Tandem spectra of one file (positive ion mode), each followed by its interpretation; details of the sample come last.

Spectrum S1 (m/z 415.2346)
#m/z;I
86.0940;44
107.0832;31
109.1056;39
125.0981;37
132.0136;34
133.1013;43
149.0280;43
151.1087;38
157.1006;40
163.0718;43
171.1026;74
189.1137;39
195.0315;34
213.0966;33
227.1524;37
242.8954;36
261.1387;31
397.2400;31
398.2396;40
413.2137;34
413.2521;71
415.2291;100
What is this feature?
Tentative composition C21H35O8+. Another ion of the same compound would help confirm this. Much of the strong signal is not assigned to this ion. RT 263 s.

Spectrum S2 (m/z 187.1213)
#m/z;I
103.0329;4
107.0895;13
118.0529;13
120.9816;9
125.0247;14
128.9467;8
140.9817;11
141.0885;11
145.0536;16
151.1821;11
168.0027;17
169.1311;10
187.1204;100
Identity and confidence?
Tentative composition C10H16N2Na+. Another ion of the same compound would help confirm this. RT 263 s.

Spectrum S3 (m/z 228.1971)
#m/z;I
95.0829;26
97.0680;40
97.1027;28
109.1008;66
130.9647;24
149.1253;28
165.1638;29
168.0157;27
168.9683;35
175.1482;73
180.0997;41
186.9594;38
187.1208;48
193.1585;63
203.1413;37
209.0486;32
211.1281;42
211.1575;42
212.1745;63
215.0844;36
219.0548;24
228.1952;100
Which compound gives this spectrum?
Composition C13H26NO2+; not identified further. Much of the strong signal is not assigned to this ion. RT 268 s.

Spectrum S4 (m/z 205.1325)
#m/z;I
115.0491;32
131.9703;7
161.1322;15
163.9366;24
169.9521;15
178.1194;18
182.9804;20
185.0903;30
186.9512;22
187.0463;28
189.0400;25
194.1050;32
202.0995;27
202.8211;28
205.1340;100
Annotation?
Neutral losses: HCN to 178.1194. Fragments with one fitting formula: 161.1322 C12H17+. RT 275 s.

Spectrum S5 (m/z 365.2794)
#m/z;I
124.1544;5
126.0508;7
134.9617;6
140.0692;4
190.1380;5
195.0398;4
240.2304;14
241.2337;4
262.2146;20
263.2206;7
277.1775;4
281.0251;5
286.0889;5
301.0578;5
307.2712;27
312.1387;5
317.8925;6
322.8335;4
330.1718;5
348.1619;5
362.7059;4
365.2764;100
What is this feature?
Tentatively Lauramidopropyl betaine, CCCCCCCCCCCC(=O)NCCC[N+](C)(C)CC(=O)[O-] or a related isomer (C19H38N2O3, [M+Na]+). RT 280 s.

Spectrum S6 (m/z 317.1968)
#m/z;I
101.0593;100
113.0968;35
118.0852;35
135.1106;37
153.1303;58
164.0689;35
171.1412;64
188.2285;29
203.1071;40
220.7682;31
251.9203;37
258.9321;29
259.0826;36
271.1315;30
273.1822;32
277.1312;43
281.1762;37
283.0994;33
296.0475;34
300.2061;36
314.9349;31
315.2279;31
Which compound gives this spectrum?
Fragments with one fitting formula: 118.0852 C5H12NO2+, 113.0968 C7H13O+. RT 280 s.

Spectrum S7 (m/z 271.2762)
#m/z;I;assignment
109.0992;3;
125.0735;4;
144.9505;3;
156.9683;3;
177.1833;3;
183.1795;3;
196.2024;3;
201.0532;3;
207.9942;3;
221.0784;3;
226.1521;3;
227.9923;3;
240.0642;3;
240.0858;5;
240.2325;100;C15H30NO+ (CH5N lost)
241.2327;21;
252.2295;3;
254.2495;12;C16H32NO+ (NH3 lost)
255.2542;6;
256.2729;3;
263.8097;3;
271.2744;89;precursor
What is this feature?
Likely formula C16H34N2O ([M+H]+, ion C16H35N2O+). A better scan would help confirm this. RT 281 s.

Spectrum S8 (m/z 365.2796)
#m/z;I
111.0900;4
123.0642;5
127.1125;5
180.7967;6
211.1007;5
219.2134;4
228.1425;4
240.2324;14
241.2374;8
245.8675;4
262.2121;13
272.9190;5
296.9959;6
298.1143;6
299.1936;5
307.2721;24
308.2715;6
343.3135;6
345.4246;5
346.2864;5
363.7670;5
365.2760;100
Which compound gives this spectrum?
Tentative composition C19H38N2NaO3+. A better scan would help confirm this. RT 281 s.

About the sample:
Source: Homo sapiens
Acquired on: maXis
Method: C18 reverse phase, ESI positive, maXis
Clinical group: healthy
Extract: ethanol-water (1:1)
Material: hand skin swab
Project: Trace detection of skin molecules on objects Volunteers 1-11 MS/MS Data
